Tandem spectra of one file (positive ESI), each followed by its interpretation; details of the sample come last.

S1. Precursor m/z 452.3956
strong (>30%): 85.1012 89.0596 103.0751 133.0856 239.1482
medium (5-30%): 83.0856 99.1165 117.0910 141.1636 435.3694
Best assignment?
[M+NH4]+ of C24H50O6; a weak lead is CCCCCCCCCCCCCCOCCOCCOCCOCCOCCO or something close to it. Class: Organooxygen compounds. Confidence 0.68. Retention 432 s.
Ranked candidates for C24H50O6 [M+NH4]+: CCCCCCCCCCCCCCOCCOCCOCCOCCOCCO 68% | none of these 32%
Peaks: 239.1482: C10H23O6+ | 141.1636: C10H21+ | 117.0910: C6H13O2+ | 103.0751: C5H11O2+ | 99.1165: C7H15+ | 85.1012: C6H13+ | 83.0856: C6H11+

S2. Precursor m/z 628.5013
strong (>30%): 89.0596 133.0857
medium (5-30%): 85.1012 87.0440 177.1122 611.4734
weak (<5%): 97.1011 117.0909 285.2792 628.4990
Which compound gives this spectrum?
[M+NH4]+ of C32H66O10; a weak lead is CCCCCCCCCCCCCCOCCOCCOCCOCCOCCOCCOCCOCCOCCO or something close to it. Class: Organooxygen compounds. Confidence 0.63. Retention 433 s.
Ranked candidates for C32H66O10 [M+NH4]+: CCCCCCCCCCCCCCOCCOCCOCCOCCOCCOCCOCCOCCOCCO 63% | none of these 37%
Peaks: 628.4990: precursor | 611.4734: C32H67O10+ | 285.2792: C18H37O2+ | 177.1122: C8H17O4+ | 133.0857: C6H13O3+ | 117.0909: C6H13O2+ | 97.1011: C7H13+ | 89.0596: C4H9O2+ | 87.0440: C4H7O2+ | 85.1012: C6H13+

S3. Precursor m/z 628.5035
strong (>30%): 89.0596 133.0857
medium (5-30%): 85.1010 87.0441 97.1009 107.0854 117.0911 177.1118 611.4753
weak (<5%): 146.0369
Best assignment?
Small ions: 133.0857 C6H13O3+, 117.0911 C6H13O2+, 107.0854 C8H11+, 97.1009 C7H13+, 89.0596 C4H9O2+, 87.0441 C4H7O2+, 85.1010 C6H13+. Formula: undetermined. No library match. Retention 434 s.

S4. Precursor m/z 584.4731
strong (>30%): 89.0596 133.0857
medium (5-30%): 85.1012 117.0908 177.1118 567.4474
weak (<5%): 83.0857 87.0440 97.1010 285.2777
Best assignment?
[M+NH4]+ of C30H62O9; a weak lead is CCCCCCCCCCCCCCOCCOCCOCCOCCOCCOCCOCCOCCO or something close to it. Class: Organooxygen compounds. Confidence 0.65. Retention 435 s.
Ranked candidates for C30H62O9 [M+NH4]+: CCCCCCCCCCCCCCOCCOCCOCCOCCOCCOCCOCCOCCO 65% | none of these 35%
Peaks: 567.4474: C30H63O9+ | 177.1118: C8H17O4+ | 133.0857: C6H13O3+ | 117.0908: C6H13O2+ | 89.0596: C4H9O2+ | 87.0440: C4H7O2+ | 85.1012: C6H13+

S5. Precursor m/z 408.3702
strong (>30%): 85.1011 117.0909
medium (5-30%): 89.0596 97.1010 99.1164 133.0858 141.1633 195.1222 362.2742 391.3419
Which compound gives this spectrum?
[M+NH4]+ of C22H46O5; a weak lead is 2-[2-[2-(2-tetradecoxyethoxy)ethoxy]ethoxy]ethanol, CCCCCCCCCCCCCCOCCOCCOCCOCCO or something close to it. Class: Organooxygen compounds. Confidence 0.51. Retention 436 s.
Ranked candidates for C22H46O5 [M+NH4]+: CCCCCCCCCCOCC(C)OCC(C)OCC(C)OCC(C)O 25% | 2-[2-[2-(2-tetradecoxyethoxy)ethoxy]ethoxy]ethanol, CCCCCCCCCCCCCCOCCOCCOCCOCCO 14% | 1-[2-[2-[2-(2-butoxyethoxy)ethoxy]ethoxy]ethoxy]decane, CCCCCCCCCCOCCOCCOCCOCCOCCCC 10% | none of these 51%
Peaks: 391.3419: C22H47O5+ | 195.1222: C8H19O5+ | 141.1633: C10H21+ | 117.0909: C6H13O2+ | 99.1164: C7H15+ | 97.1010: C7H13+ | 85.1011: C6H13+

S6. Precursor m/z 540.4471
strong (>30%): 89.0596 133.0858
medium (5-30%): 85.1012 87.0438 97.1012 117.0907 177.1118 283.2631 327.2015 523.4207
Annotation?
[M+NH4]+ of C28H58O8; a weak lead is CCCCCCCCCCCCCCOCCOCCOCCOCCOCCOCCOCCO or something close to it. Class: Organooxygen compounds. Confidence 0.51. Retention 437 s.
Ranked candidates for C28H58O8 [M+NH4]+: CCCCCCCCCCCCCCOCCOCCOCCOCCOCCOCCOCCO 51% | none of these 49%
Peaks: 523.4207: C28H59O8+ | 327.2015: C14H31O8+ | 283.2631: C18H35O2+ | 117.0907: C6H13O2+ | 97.1012: C7H13+ | 87.0438: C4H7O2+ | 85.1012: C6H13+

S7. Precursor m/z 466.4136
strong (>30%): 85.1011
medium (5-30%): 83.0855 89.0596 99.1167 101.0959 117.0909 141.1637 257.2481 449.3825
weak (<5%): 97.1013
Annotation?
Small ions: 141.1637 C10H21+, 117.0909 C6H13O2+, 101.0959 C6H13O+, 99.1167 C7H15+, 89.0596 C4H9O2+, 85.1011 C6H13+, 83.0855 C6H11+. Formula: undetermined. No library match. Retention 451 s.

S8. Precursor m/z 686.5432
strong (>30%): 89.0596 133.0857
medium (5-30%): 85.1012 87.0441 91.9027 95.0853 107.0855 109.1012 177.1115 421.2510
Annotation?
Ion C35H76NO11+, likely [M+NH4]+ of C35H72O11; structure open. This scan alone may not settle the call. Confidence 0.72. Retention 451 s.
Peaks: 177.1115: C8H17O4+ | 133.0857: C6H13O3+ | 109.1012: C8H13+ | 107.0855: C8H11+ | 95.0853: C7H11+ | 89.0596: C4H9O2+ | 87.0441: C4H7O2+ | 85.1012: C6H13+

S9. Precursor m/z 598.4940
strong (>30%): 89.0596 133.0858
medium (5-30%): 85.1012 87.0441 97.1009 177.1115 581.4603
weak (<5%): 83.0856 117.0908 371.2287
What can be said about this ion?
Small ions: 133.0858 C6H13O3+, 97.1009 C7H13+, 89.0596 C4H9O2+, 87.0441 C4H7O2+, 85.1012 C6H13+. Formula: undetermined. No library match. Retention 452 s.

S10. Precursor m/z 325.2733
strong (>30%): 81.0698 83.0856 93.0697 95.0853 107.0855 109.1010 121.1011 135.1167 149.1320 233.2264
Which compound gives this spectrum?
Ion C20H37O3+, likely [M+H]+ of C20H36O3; structure open. Class: Fatty Acyls. Confidence 0.95. Retention 455 s.
Peaks: 233.2264: C17H29+ | 149.1320: C11H17+ | 135.1167: C10H15+ | 121.1011: C9H13+ | 109.1010: C8H13+ | 107.0855: C8H11+ | 95.0853: C7H11+ | 93.0697: C7H9+ | 83.0856: C6H11+ | 81.0698: C6H9+

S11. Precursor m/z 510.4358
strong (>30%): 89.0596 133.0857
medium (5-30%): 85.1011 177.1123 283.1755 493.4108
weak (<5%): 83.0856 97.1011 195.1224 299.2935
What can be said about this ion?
[M+NH4]+ of C27H56O7; a weak lead is CCCCCCCCCCCCCCCOCCOCCOCCOCCOCCOCCO or something close to it. Confidence 0.50. Retention 456 s.
Ranked candidates for C27H56O7 [M+NH4]+: CCCCCCCCCCCCCCCOCCOCCOCCOCCOCCOCCO 50% | none of these 50%
Peaks: 493.4108: C27H57O7+ | 283.1755: C12H27O7+ | 195.1224: C8H19O5+ | 97.1011: C7H13+ | 85.1011: C6H13+ | 83.0856: C6H11+

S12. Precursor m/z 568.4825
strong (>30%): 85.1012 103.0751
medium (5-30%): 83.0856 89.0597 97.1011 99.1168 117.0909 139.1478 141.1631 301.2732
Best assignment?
Small ions: 141.1631 C10H21+, 139.1478 C10H19+, 117.0909 C6H13O2+, 103.0751 C5H11O2+, 99.1168 C7H15+, 97.1011 C7H13+, 89.0597 C4H9O2+, 85.1012 C6H13+, 83.0856 C6H11+. Tentative formulas, best first: C36H62N3O2+ (80% of fragment height). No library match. Retention 460 s.

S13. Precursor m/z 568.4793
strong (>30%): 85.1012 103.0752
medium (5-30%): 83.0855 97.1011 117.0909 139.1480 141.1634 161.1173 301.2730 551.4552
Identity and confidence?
[M+NH4]+ of C30H62O8; a weak lead is CCCCCCCCCCCCOCC(C)OCC(C)OCC(C)OCC(C)OCCOCCOCCO or something close to it. Class: Organooxygen compounds. Confidence 0.51. Retention 462 s.
Peaks: 301.2730: C18H37O3+ | 161.1173: C8H17O3+ | 141.1634: C10H21+ | 139.1480: C10H19+ | 117.0909: C6H13O2+ | 103.0752: C5H11O2+ | 97.1011: C7H13+ | 85.1012: C6H13+ | 83.0855: C6H11+

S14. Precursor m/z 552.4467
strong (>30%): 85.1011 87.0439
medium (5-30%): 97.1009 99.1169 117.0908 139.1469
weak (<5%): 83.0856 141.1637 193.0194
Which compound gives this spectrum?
[M+NH4]+ of C29H58O8; a weak lead is C=CCOCCOCCOCCOCCOCCOCCOCCOCCCCCCCCCCCC or something close to it. This scan alone may not settle the call. Confidence 0.57. Retention 492 s.
Ranked candidates for C29H58O8 [M+NH4]+: C=CCOCCOCCOCCOCCOCCOCCOCCOCCCCCCCCCCCC 57% | none of these 43%
Peaks: 141.1637: C10H21+ | 117.0908: C6H13O2+ | 99.1169: C7H15+ | 97.1009: C7H13+ | 87.0439: C4H7O2+ | 85.1011: C6H13+ | 83.0856: C6H11+

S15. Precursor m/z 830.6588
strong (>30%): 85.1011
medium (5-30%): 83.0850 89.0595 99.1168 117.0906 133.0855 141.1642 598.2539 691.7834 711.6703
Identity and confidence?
Ion C43H92NO13+, likely [M+NH4]+ of C43H88O13; structure open. This scan alone may not settle the call. Confidence 0.76. Retention 495 s.
Peaks: 141.1642: C10H21+ | 133.0855: C6H13O3+ | 117.0906: C6H13O2+ | 99.1168: C7H15+ | 89.0595: C4H9O2+ | 85.1011: C6H13+ | 83.0850: C6H11+

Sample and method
Source given for the study: Homo sapiens
Mass spectrometer: Q Exactive
This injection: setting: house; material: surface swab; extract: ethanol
Title: Homechem LCMS data
Repository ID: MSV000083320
